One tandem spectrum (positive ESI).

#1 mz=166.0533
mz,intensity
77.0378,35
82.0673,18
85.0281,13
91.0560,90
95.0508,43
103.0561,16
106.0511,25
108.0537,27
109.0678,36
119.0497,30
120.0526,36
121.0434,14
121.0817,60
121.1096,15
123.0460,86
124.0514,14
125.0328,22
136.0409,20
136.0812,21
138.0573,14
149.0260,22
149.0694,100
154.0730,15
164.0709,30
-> Losses from the precursor: NH3 to 149.0260. No confident formula. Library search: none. Retention 0.3 min.

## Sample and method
Source: Mus musculus
Acquired on: impact
Sample metadata: extract: methanol-water (1:1); method: C18 RP-UHPLC, Bruker Maxis Impact, positive ESI; health: healthy; material: caecum tissue
Dataset: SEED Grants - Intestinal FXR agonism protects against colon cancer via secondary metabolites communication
Tags: SEED Grants, Mouse, GNPS, Metabolomics
